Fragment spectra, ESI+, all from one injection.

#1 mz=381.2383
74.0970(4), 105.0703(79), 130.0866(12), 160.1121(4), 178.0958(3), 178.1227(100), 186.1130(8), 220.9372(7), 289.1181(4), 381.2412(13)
Low-mass fragments fit 130.0866 C6H12NO2+, 105.0703 C8H9+. Ranked ion formulas (unconfirmed): C20H33N2O5+ (score 0.90, explains 78%). If right, neutral C20H32N2O5, [M+H]+. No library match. Elutes at 5.3 min.

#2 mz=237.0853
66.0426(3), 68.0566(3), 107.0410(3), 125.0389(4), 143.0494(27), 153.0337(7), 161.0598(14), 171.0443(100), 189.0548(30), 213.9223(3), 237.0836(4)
Probably not a sample metabolite as such: calcium adduct ion, CaC11H19NS+. Elutes at 5.3 min.

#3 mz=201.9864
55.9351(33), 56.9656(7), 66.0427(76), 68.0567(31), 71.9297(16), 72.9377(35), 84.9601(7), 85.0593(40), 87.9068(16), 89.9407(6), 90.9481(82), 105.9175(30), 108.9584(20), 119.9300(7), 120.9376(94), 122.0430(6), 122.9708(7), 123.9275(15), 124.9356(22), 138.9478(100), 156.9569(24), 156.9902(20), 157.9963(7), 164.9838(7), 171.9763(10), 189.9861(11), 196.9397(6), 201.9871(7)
Likely inorganic or metal-containing ion. Elutes at 5.4 min.

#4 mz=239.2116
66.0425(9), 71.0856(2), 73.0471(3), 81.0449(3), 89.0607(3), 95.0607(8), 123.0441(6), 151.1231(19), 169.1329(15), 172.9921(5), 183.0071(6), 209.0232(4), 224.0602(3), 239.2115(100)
Low-mass fragments fit 151.1231 C9H15N2+, 95.0607 C5H7N2+, 81.0449 C4H5N2+, 71.0856 C5H11+. Formula: undetermined. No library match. Elutes at 5.5 min.

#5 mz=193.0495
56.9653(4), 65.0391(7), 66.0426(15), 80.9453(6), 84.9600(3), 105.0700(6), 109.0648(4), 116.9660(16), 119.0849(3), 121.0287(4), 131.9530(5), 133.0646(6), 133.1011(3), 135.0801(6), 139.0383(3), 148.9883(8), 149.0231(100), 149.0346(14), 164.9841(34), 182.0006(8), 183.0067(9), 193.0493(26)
Fragments: 149.0231 C8H5O3+, 65.0391 C5H5+. C10H9O4+; most likely C10H8O4 as [M+H]+. No structure assigned. Elutes at 5.5 min.

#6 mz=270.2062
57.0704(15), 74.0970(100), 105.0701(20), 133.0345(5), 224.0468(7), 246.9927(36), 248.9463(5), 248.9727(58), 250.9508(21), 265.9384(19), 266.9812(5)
Best ion formula, uncertain: C15H28NO3+. Elutes at 5.5 min.

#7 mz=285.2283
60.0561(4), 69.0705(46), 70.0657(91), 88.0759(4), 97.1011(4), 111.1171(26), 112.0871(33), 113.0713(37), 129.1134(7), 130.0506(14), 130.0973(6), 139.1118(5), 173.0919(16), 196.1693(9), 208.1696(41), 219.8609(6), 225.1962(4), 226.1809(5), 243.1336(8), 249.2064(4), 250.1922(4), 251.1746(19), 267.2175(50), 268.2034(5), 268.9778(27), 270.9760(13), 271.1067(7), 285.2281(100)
Neutral losses: H2O to 267.2175. Fragment formulas: 208.1696 C13H22NO+, 113.0713 C5H9N2O+, 112.0871 C5H10N3+, 111.1171 C8H15+, 70.0657 C4H8N+, 69.0705 C5H9+. Best ion formula, uncertain: C14H29N4O2+. Elutes at 5.5 min.

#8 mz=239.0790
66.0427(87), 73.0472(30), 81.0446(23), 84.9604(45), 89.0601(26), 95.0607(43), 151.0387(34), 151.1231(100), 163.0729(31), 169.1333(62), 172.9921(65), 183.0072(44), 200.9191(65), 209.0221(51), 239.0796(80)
Ion formula C12H12N2NaO2+; adduct and structure open. Another ion of the same compound would help confirm this. Elutes at 5.6 min.

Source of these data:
Sample origin: Rivularia sp.
MS platform: Q Exactive HF
Material: cyanobacterial biofilm crude extract
Study: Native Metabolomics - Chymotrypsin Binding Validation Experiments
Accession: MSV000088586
